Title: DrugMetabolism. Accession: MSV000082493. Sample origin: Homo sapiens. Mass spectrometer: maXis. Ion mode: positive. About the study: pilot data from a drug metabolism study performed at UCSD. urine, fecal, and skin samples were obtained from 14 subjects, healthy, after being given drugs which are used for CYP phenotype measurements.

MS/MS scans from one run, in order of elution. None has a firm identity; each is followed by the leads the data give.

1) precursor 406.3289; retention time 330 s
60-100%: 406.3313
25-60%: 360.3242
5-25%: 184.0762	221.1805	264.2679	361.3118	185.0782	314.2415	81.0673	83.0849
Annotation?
Neutral losses: CH2O2 to 360.3242. Low-mass fragments fit 83.0849 C6H11+. Ranked ion formulas (unconfirmed): C25H44NO3+, score 0.47. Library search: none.

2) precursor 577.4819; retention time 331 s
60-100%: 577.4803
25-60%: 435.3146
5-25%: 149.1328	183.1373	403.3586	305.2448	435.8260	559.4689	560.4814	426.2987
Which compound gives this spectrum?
Tentative composition C36H65O5+.

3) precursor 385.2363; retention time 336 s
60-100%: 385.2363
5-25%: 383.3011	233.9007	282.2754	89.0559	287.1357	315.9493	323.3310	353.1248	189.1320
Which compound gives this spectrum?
The ion is C22H34NaO4+. Another ion of the same compound would help confirm this.

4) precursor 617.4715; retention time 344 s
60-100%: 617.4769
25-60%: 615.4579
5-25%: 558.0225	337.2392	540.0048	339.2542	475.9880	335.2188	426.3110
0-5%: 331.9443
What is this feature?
Tentative composition C36H66NaO6+. A better scan would help confirm this.

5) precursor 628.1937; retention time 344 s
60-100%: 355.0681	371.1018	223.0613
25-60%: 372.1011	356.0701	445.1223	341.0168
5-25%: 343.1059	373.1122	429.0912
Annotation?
Reads as siloxane background ion.

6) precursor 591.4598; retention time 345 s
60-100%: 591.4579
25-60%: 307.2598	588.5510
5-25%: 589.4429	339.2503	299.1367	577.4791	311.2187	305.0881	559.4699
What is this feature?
Tentative composition C36H63O6+. A better scan would help confirm this.

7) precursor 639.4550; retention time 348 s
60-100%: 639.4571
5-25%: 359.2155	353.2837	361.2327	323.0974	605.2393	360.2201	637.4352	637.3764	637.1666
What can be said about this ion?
Tentative composition C38H64NaO6+. A better scan would help confirm this.

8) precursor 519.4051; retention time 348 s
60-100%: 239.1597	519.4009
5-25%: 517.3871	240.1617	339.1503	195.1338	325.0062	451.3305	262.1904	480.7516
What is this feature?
Tentative composition C32H55O5+. A better scan would help confirm this.

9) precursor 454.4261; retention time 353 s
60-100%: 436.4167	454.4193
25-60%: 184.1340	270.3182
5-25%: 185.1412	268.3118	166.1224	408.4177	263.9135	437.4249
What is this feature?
Tentative composition C28H56NO3+.
Peaks:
454.4193: C28H56NO3+ (precursor)
436.4167: C28H54NO2+
408.4177: C27H54NO+
184.1340: C10H18NO2+
166.1224: C10H16NO+

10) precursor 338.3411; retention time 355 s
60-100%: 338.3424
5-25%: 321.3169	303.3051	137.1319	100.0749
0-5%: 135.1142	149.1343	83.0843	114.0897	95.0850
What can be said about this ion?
Tentatively the lipid FA 22:1 amide (C22H43NO, [M+H]+).
Peaks:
338.3424: C22H44NO+ (precursor)
321.3169: C22H41O+
303.3051: C22H39+
137.1319: C10H17+
114.0897: C6H12NO+
100.0749: C5H10NO+
95.0850: C7H11+
83.0843: C6H11+

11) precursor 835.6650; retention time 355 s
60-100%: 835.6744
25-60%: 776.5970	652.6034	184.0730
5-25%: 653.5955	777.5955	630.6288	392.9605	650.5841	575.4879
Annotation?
No formula scored well. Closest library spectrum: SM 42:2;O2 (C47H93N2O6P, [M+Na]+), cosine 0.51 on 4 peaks; too weak to name it.

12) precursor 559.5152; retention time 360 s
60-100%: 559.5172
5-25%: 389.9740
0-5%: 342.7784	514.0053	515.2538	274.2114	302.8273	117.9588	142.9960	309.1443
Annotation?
Tentative composition C34H68N2NaO2+. Another ion of the same compound would help confirm this.

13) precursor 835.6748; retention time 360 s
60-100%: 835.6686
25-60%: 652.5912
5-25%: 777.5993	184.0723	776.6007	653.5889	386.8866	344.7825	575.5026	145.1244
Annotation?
Tentatively the lipid SM 42:2;O2 (C47H93N2O6P, [M+Na]+). A better scan would help confirm this.

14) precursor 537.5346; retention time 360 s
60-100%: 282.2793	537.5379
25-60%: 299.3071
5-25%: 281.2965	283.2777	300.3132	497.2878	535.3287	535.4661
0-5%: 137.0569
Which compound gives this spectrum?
Tentatively N-[2-(hexadecanoylamino)ethyl]hexadecanamide, CCCCCCCCCCCCCCCC(=O)NCCNC(=O)CCCCCCCCCCCCCCC or a related isomer (C34H68N2O2, [M+H]+). Class: Fatty Acyls. A better scan would help confirm this.
Candidates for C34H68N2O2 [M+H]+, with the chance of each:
N-[2-(hexadecanoylamino)ethyl]hexadecanamide, CCCCCCCCCCCCCCCC(=O)NCCNC(=O)CCCCCCCCCCCCCCC 63%
not listed 37%
Peaks:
537.5379: C34H69N2O2+ (precursor)
299.3071: C18H39N2O+
282.2793: C18H36NO+
281.2965: C18H37N2+

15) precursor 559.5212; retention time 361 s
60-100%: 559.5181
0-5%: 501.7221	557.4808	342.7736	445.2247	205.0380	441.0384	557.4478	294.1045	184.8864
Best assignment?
Tentative composition C34H68N2NaO2+. Another ion of the same compound would help confirm this.

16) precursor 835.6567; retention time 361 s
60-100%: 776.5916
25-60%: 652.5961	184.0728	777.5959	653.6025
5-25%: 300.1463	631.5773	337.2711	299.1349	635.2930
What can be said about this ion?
Tentatively the lipid SM 42:2;O2 (C47H93N2O6P, [M+Na]+). A better scan would help confirm this.
Peaks:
776.5916: C44H84NNaO6P+

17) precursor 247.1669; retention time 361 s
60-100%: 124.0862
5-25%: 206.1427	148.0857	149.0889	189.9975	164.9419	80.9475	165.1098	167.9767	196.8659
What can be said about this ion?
Tentative composition C12H19N6+. A better scan would help confirm this.
Peaks:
148.0857: C8H10N3+
124.0862: C6H10N3+

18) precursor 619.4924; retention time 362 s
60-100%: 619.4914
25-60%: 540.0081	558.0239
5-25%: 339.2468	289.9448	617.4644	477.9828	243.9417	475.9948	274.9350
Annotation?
Tentative composition C38H67O6+. A better scan would help confirm this. Some main peaks are unassigned, so the spectrum may be mixed.

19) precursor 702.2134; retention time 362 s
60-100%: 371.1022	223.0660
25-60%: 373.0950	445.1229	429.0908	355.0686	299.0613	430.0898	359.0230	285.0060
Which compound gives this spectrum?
Reads as siloxane background ion. A better scan would help confirm this.

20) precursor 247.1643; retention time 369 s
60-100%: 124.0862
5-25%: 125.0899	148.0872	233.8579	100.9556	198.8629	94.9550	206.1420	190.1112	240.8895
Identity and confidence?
Tentative composition C12H19N6+. A better scan would help confirm this.
Peaks:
148.0872: C8H10N3+
124.0862: C6H10N3+

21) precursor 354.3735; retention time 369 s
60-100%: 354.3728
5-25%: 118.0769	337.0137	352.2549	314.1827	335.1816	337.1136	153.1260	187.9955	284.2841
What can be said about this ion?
Tentative composition C23H48NO+. A better scan would help confirm this.

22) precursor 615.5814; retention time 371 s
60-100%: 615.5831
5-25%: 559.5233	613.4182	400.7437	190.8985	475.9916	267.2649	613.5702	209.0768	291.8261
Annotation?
Tentative composition C38H76N2NaO2+. Another ion of the same compound would help confirm this.

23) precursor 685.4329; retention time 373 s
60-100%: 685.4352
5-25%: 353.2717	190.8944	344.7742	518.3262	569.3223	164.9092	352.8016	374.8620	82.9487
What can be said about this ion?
The ion is C42H63NaO4P+. Another ion of the same compound would help confirm this.

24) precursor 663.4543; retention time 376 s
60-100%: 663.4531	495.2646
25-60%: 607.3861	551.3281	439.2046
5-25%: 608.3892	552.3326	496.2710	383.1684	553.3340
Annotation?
[M+H]+ of C42H63O4P; best candidate, uncertain: Tris(2,4-di-tert-butylphenyl)phosphate, CC(C)(C)c1ccc(OP(=O)(Oc2ccc(C(C)(C)C)cc2C(C)(C)C)Oc2ccc(C(C)(C)C)cc2C(C)(C)C)c(C(C)(C)C)c1. Class: Organic phosphoric acids and derivatives.
Candidates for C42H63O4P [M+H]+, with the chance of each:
Tris(2,4-di-tert-butylphenyl)phosphate, CC(C)(C)c1ccc(OP(=O)(Oc2ccc(C(C)(C)C)cc2C(C)(C)C)Oc2ccc(C(C)(C)C)cc2C(C)(C)C)c(C(C)(C)C)c1 52%
tris(2,6-ditert-butylphenyl) phosphate, CC(C)(C)c1cccc(C(C)(C)C)c1OP(=O)(Oc1c(C(C)(C)C)cccc1C(C)(C)C)Oc1c(C(C)(C)C)cccc1C(C)(C)C 4%
not listed 44%
Peaks:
663.4531: C42H64O4P+ (precursor)
607.3861: C38H56O4P+
551.3281: C34H48O4P+
495.2646: C30H40O4P+
439.2046: C26H32O4P+

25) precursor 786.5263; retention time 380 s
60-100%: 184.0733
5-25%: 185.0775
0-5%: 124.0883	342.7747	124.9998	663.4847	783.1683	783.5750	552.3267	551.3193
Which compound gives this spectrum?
Tentative composition C42H77NO10P+. Class: Glycerophospholipids.

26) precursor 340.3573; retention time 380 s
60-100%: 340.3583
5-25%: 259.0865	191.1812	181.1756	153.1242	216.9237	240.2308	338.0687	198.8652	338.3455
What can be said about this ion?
Tentative composition C22H46NO+. A better scan would help confirm this.

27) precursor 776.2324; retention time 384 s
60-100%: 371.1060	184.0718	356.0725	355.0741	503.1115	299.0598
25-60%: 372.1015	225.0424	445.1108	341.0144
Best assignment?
Reads as siloxane background ion. A better scan would help confirm this.

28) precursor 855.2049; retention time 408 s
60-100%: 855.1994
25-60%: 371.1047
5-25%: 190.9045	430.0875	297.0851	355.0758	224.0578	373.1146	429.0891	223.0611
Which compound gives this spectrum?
Tentative composition C42H40NaO18+. A better scan would help confirm this.
Peaks:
855.1994: C42H40NaO18+ (precursor)
297.0851: C19H14NaO2+
223.0611: C11H11O5+

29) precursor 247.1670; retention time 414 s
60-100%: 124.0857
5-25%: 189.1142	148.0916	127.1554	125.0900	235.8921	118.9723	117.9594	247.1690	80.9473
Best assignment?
Tentative composition C12H19N6+. A better scan would help confirm this.
Peaks:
189.1142: C10H13N4+
124.0857: C6H10N3+

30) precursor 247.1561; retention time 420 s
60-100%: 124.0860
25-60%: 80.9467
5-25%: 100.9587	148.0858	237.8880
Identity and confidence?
Ranked ion formulas (unconfirmed): C13H19N4O+, score 0.17. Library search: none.

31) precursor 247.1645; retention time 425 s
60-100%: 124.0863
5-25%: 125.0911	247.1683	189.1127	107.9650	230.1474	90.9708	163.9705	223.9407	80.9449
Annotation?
Tentative composition C12H19N6+. A better scan would help confirm this.
Peaks:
247.1683: C12H19N6+ (precursor)
189.1127: C10H13N4+
124.0863: C6H10N3+

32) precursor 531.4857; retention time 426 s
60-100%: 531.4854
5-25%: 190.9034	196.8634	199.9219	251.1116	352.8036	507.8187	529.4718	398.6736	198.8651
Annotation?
The ion is C32H64N2NaO2+. Another ion of the same compound would help confirm this.

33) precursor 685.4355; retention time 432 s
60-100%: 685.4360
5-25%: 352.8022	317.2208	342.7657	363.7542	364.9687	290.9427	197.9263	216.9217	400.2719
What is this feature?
Tentative composition C42H63NaO4P+. Another ion of the same compound would help confirm this.

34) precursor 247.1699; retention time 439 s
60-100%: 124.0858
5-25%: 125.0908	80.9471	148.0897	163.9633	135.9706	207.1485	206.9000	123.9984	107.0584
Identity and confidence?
Tentative composition C16H23O2+. A better scan would help confirm this. Some main peaks are unassigned, so the spectrum may be mixed.
